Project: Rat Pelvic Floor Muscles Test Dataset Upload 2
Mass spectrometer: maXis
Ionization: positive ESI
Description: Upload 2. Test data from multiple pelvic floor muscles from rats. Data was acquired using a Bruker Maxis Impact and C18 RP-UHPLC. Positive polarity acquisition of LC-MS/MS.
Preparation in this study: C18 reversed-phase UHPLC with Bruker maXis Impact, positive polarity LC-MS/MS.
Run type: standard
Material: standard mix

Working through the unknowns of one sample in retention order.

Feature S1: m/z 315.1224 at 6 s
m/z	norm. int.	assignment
149.0597	999	C9H9O2+
105.0337	401	C7H5O+
150.0625	150
107.0900	45
Call: [M+H]+ of C18H18O5; probably Diethylene glycol dibenzoate, O=C(OCCOCCOC(=O)c1ccccc1)c1ccccc1 or a near isomer.
Ranked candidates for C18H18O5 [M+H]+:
Diethylene glycol dibenzoate, O=C(OCCOCCOC(=O)c1ccccc1)c1ccccc1: 0.42
not listed: 0.58

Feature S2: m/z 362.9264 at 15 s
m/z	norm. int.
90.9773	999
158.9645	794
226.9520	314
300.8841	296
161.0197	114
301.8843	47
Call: Likely inorganic or metal-containing ion.

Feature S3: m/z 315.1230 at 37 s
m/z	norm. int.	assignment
149.0601	999	C9H9O2+
105.0333	432	C7H5O+
150.0650	203
195.0901	68
181.0819	43
Call: [M+H]+ of C18H18O5; probably Diethylene glycol dibenzoate, O=C(OCCOCCOC(=O)c1ccccc1)c1ccccc1 or a near isomer.
Ranked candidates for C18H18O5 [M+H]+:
Diethylene glycol dibenzoate, O=C(OCCOCCOC(=O)c1ccccc1)c1ccccc1: 0.42
not listed: 0.58

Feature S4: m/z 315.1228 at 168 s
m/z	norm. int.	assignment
149.0599	999	C9H9O2+
105.0351	303
150.0642	166
95.0850	48	C7H11+
Call: [M+H]+ of C18H18O5; probably Diethylene glycol dibenzoate, O=C(OCCOCCOC(=O)c1ccccc1)c1ccccc1 or a near isomer.
Ranked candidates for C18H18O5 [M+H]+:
Diethylene glycol dibenzoate, O=C(OCCOCCOC(=O)c1ccccc1)c1ccccc1: 0.42
not listed: 0.58

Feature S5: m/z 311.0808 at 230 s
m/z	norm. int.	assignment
156.0767	999	C6H10N3O2+ from *Nc1cc(OC)nc(OC)n1
108.0449	349	C6H6NO+
156.0114	340	C6H6NO2S+ from *S(=O)(=O)c1ccc(N)cc1
311.0812	173	precursor
154.0611	118	C6H8N3O2+ from *Nc1cc(OC)nc(OC)n1
245.1029	111	C12H13N4O2+
92.0503	104	C6H6N+ from *c1ccc(N)cc1
173.0587	77
218.0231	63	C6H8N3O4S+ from *S(=O)(=O)Nc1cc(OC)nc(OC)n1
157.0791	58
155.0683	51
Call: Likely Sulfadimethoxine, COc1cc(NS(=O)(=O)c2ccc(N)cc2)nc(OC)n1 (C12H14N4O4S, [M+H]+). Class: Benzene and substituted derivatives.
Ranked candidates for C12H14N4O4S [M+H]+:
Sulfadimethoxine, COc1cc(NS(=O)(=O)c2ccc(N)cc2)nc(OC)n1: 0.79
sulphamoprine, COc1cc(OC)nc(NS(=O)(=O)c2ccc(N)cc2)n1: 0.09
Sulfadoxine, COc1ncnc(NS(=O)(=O)c2ccc(N)cc2)c1OC: 0.05
not listed: 0.07

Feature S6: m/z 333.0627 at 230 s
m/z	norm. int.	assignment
149.0596	999	C9H9O2+
105.0347	246
333.0616	124	precursor
150.0618	103
331.2091	49
Call: Likely Sulfadimethoxine, COc1cc(NS(=O)(=O)c2ccc(N)cc2)nc(OC)n1 (C12H14N4O4S, [M+Na]+). Class: Benzene and substituted derivatives. Another ion of the same compound would help confirm this.

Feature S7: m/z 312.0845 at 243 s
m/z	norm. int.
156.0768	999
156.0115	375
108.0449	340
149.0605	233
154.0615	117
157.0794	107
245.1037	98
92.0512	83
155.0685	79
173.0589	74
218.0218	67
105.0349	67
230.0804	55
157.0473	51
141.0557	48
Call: By mass alone: 156.0768 C6H10N3O2+, 154.0615 C6H8N3O2+, 108.0449 C6H6NO+. No formula scored well. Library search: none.

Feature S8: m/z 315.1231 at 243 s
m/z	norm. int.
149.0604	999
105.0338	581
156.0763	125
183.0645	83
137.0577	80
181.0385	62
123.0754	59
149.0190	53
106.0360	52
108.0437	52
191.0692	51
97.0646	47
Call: No formula scored well. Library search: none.

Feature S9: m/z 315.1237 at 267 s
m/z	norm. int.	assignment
149.0599	999	C9H9O2+
105.0341	328	C7H5O+
150.0626	212
95.0475	70
183.0611	56
125.0969	51	C8H13O+
123.0453	48
257.2442	48
Call: [M+H]+ of C18H18O5; probably Diethylene glycol dibenzoate, O=C(OCCOCCOC(=O)c1ccccc1)c1ccccc1 or a near isomer.
Ranked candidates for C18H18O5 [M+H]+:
Diethylene glycol dibenzoate, O=C(OCCOCCOC(=O)c1ccccc1)c1ccccc1: 0.42
not listed: 0.58

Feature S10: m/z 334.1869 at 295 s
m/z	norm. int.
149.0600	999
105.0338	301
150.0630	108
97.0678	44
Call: No formula scored well. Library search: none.

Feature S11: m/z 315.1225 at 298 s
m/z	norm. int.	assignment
149.0592	999	C9H9O2+
105.0335	420	C7H5O+
123.0804	129	C8H11O+
150.0628	124
181.0864	94
99.0443	87	C5H7O2+
167.1429	63
81.0731	60
123.1155	57
121.0994	52
Call: [M+H]+ of C18H18O5; probably Diethylene glycol dibenzoate, O=C(OCCOCCOC(=O)c1ccccc1)c1ccccc1 or a near isomer.
Ranked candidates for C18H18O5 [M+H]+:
Diethylene glycol dibenzoate, O=C(OCCOCCOC(=O)c1ccccc1)c1ccccc1: 0.41
not listed: 0.59

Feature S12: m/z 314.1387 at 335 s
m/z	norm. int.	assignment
268.0967	999	C16H14NO3+
269.1000	179
212.1069	112	C14H14NO+
286.1071	80	C16H16NO4+
184.1119	50	C13H14N+
Call: Likely Coumarin 314, CCOC(=O)c1cc2cc3c4c(c2oc1=O)CCCN4CCC3 (C18H19NO4, [M+H]+).
Ranked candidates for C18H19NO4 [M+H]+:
Coumarin 314, CCOC(=O)c1cc2cc3c4c(c2oc1=O)CCCN4CCC3: 0.89
not listed: 0.11

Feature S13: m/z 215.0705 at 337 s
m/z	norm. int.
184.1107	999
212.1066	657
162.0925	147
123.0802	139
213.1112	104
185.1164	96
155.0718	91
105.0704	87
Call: By mass alone: 105.0704 C8H9+. No formula scored well. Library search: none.

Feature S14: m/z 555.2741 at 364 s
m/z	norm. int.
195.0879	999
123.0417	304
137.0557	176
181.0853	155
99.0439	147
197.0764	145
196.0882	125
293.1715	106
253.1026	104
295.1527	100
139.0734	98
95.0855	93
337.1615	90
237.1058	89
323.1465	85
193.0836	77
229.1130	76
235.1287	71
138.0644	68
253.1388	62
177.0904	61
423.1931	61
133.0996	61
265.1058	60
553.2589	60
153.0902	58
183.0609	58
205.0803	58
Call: By mass alone: 99.0439 C5H7O2+, 95.0855 C7H11+. No formula scored well. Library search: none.

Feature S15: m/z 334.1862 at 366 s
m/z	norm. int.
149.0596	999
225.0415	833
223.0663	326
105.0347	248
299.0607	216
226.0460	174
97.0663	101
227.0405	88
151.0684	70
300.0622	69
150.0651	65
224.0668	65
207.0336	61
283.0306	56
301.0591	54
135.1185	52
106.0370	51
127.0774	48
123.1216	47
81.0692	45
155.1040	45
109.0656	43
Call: Likely siloxane background ion.

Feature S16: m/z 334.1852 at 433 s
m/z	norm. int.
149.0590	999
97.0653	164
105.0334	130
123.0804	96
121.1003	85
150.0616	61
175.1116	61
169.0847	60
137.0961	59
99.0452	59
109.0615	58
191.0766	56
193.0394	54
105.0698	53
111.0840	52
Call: By mass alone: 137.0961 C9H13O+, 123.0804 C8H11O+, 105.0698 C8H9+, 97.0653 C6H9O+. No formula scored well. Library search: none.

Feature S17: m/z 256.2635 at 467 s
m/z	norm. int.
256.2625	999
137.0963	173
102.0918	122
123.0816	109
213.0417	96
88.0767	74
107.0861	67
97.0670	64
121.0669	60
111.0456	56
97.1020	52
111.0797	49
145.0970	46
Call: Likely formula C16H33NO ([M+H]+, ion C16H34NO+).

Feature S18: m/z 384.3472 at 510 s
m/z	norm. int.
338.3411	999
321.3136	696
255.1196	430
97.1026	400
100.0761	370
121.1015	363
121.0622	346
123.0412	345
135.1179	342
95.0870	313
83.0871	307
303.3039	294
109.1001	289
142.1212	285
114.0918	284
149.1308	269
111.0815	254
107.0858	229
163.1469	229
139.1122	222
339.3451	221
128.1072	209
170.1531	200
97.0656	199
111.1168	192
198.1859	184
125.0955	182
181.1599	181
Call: Ion formula C23H46NO3+; adduct and structure open.

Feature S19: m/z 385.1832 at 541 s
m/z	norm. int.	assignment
255.1205	999
123.0415	666
121.0634	257
223.0947	216
183.0614	214
163.0726	148	C8H12NaO2+
197.0747	146
179.1031	145
137.0561	139
181.0830	133
138.0654	128
123.0807	120	C8H11O+
256.1228	120
237.1080	119
179.0684	117
69.0712	103
135.0789	102	C7H12NaO+
225.0718	85
253.1006	85
164.0788	83
95.0884	82
165.0519	81
121.1034	76
95.0484	74	C6H7O+
295.1548	72
161.1317	72	C12H17+
195.0987	70	C9H16NaO3+
122.0674	66
Call: Best ion formula, uncertain: C17H30NaO8+.
